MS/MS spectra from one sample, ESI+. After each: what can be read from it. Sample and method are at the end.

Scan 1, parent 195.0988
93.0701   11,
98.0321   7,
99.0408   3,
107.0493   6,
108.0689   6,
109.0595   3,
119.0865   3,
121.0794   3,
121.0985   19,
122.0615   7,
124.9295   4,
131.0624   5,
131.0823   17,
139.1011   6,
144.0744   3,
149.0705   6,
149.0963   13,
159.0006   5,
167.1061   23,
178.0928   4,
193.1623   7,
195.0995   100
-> Tentative composition C11H15O3+. This scan alone may not settle the call. It comes off at 3.2 min.

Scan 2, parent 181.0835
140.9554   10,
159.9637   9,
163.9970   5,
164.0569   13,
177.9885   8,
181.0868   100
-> Tentative composition C10H13O3+. This scan alone may not settle the call. It comes off at 2.8 min.

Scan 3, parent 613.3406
145.0843   2 "C7H13O3+",
178.9973   2,
181.0514   2 "C9H9O4+",
195.0604   2,
235.0980   2 "C13H15O4+",
239.0962   2,
267.1559   14,
268.1571   9,
269.1338   1,
269.1659   2,
274.0965   1,
283.1206   2 "C14H19O6+",
295.1439   2,
297.1471   3,
306.1623   2,
327.1701   2,
337.0981   5,
355.0980   2,
365.0775   2,
365.1383   5 "C13H26NaO10+",
366.1466   4,
367.1329   3,
367.1752   4,
381.1756   2 "C14H30NaO10+",
610.4018   2,
611.2979   2,
611.3343   3,
613.3403   100 "precursor"
-> Likely HO-PEG13-OH, OCCOCCOCCOCCOCCOCCOCCOCCOCCOCCOCCOCCOCCO (C26H54O14, [M+Na]+). Likely class: Organooxygen compounds. Another ion of the same compound would help confirm this. It comes off at 2.9 min.

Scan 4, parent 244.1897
93.0622   4,
95.0825   4,
99.0380   5,
109.0685   5,
125.0899   5,
137.1016   4,
139.1153   7,
143.0859   5,
162.1309   4,
177.0330   5,
179.0979   10,
180.1766   8 "C12H22N+ (loss of CH2O2 + H2O)",
182.1567   7,
185.1167   5 "C10H17O3+ (loss of C3H9N)",
196.0971   5,
197.1733   7,
198.1859   79 "C12H24NO+ (loss of CH2O2)",
199.1924   10,
207.1411   10,
209.1447   4,
215.1248   4,
225.1470   9,
226.1355   4,
228.1472   4,
228.1913   4,
239.0927   4,
242.1682   7,
244.1933   100 "precursor"
-> Tentative composition C13H26NO3+. It comes off at 3.0 min.

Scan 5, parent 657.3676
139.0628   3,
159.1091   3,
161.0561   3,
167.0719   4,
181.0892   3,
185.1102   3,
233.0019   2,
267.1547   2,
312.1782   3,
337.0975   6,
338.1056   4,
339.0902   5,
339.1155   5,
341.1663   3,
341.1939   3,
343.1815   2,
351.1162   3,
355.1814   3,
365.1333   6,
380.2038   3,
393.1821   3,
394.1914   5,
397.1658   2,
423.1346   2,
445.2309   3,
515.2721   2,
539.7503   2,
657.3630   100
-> Tentative composition C28H58NaO15+. Another ion of the same compound would help confirm this. It comes off at 3.0 min.

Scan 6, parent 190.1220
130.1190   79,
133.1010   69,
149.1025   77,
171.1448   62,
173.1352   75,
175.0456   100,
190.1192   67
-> Composition C12H16NO+; not identified further. This scan alone may not settle the call. It comes off at 3.0 min.

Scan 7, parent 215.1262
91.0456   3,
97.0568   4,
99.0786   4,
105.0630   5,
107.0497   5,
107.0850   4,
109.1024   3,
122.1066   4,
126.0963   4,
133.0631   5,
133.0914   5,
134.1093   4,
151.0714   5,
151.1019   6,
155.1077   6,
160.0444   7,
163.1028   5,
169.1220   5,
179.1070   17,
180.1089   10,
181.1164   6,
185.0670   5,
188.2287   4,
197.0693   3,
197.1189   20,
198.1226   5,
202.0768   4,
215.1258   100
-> Tentative composition C11H19O4+. It comes off at 3.0 min.

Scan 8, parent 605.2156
109.0639   5,
169.0085   4,
181.0521   6,
189.0786   4,
223.0269   5,
261.1087   14 "C13H18NaO4+",
262.0651   4,
265.1390   8 "C13H22NaO4+",
269.1339   4,
287.0500   4,
291.1121   10,
293.1020   5,
293.1354   4,
297.1526   5 "C12H25O8+",
337.1053   25 "C18H18NaO5+",
338.1010   4,
346.1345   5,
355.1485   4 "C19H24NaO5+",
365.0906   15 "C17H17O9+",
365.1322   45,
415.1226   4,
425.1939   5,
443.1524   5,
444.1477   5,
491.2300   4,
499.1569   6,
588.5417   5,
605.2181   100 "precursor"
-> Tentatively Lyoniresinol 9'-glucoside, COc1cc(C2c3c(cc(OC)c(O)c3OC)CC(CO)C2COC2OC(CO)C(O)C(O)C2O)cc(OC)c1O or a related isomer (C28H38O13, [M+Na]+). This scan alone may not settle the call. It comes off at 2.7 min.
Structure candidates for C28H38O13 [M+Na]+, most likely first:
  Lyoniresinol 9'-glucoside, COc1cc(C2c3c(cc(OC)c(O)c3OC)CC(CO)C2COC2OC(CO)C(O)C(O)C2O)cc(OC)c1O: 0.51
  other: 0.49

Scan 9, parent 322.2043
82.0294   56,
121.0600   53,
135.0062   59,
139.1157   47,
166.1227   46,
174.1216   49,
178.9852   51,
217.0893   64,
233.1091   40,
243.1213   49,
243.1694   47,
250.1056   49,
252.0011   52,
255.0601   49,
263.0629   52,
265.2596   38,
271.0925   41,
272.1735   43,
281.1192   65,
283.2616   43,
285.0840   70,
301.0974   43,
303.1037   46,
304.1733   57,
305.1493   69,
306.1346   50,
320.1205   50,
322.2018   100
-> Tentative composition C18H28NO4+. This scan alone may not settle the call. Some main peaks are unassigned, so the spectrum may be mixed. It comes off at 2.9 min.

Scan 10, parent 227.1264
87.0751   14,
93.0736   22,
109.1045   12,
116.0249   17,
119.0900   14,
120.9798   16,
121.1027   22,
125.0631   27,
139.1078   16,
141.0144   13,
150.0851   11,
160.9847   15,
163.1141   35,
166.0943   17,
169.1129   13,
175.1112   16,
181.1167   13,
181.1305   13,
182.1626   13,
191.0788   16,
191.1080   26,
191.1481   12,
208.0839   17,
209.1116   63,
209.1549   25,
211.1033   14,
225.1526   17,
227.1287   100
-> Tentative composition C12H19O4+. Some main peaks are unassigned, so the spectrum may be mixed. It comes off at 3.2 min.

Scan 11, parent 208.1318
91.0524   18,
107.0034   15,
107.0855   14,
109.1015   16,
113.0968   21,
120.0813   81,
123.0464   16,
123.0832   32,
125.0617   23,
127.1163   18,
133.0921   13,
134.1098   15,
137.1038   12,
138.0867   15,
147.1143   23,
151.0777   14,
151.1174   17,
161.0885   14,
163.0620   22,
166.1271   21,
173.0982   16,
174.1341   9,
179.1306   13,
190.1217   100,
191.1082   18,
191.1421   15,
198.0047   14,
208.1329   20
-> Tentative composition C12H18NO2+. It comes off at 3.0 min.

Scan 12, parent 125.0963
81.0698   16 "C6H9+ (loss of C2H4O)",
84.9458   5,
107.0833   10,
125.0949   100 "precursor"
-> Likely formula C8H12O ([M+H]+, ion C8H13O+). It comes off at 2.7 min.
Structure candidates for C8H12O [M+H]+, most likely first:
  2,6-Octadienal, CC=CCCC=CC=O: 0.25
  4,4a,5,6,7,7a-hexahydrocyclopenta[b]pyran, C1=COC2CCCC2C1: 0.05
  1-oxaspiro[4.4]non-2-ene, C1=COC2(C1)CCCC2: 0.04
  other: 0.66

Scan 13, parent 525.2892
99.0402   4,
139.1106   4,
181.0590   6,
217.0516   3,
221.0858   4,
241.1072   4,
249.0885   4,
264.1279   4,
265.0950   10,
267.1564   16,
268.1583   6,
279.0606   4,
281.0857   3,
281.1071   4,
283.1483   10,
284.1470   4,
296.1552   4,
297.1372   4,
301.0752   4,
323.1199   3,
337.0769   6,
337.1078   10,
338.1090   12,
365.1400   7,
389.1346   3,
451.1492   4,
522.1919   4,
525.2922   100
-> Tentative composition C22H46NaO12+. Another ion of the same compound would help confirm this. It comes off at 2.8 min.

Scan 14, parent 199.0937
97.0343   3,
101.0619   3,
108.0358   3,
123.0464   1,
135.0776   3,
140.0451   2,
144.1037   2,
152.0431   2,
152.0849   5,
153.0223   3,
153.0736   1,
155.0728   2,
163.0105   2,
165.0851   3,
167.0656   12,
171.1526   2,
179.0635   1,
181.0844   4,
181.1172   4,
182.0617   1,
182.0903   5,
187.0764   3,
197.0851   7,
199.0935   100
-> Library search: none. Formula: undetermined. Losses from the precursor: H2O to 181.0844, CH2O2 + H2O to 135.0776. It comes off at 3.0 min.

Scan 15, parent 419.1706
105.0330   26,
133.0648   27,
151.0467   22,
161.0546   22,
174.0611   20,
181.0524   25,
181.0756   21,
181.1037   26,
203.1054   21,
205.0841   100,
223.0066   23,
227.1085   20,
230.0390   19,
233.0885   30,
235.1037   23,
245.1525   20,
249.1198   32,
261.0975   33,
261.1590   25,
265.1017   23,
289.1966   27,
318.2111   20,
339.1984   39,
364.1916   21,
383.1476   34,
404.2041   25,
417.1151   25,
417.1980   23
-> Tentative composition C22H27O8+. This scan alone may not settle the call. Some main peaks are unassigned, so the spectrum may be mixed. It comes off at 3.2 min.

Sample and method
Organism or sample type: Homo sapiens
Mass spectrometer: maXis
Preparation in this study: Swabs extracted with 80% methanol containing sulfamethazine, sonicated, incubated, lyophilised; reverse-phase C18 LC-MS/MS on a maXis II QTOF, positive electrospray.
Clinical group: deceased
Method: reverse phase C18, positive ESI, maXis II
Treatment: decomposition of donor body outdoors
Extract: 80% methanol
Material: skin swab
Dataset: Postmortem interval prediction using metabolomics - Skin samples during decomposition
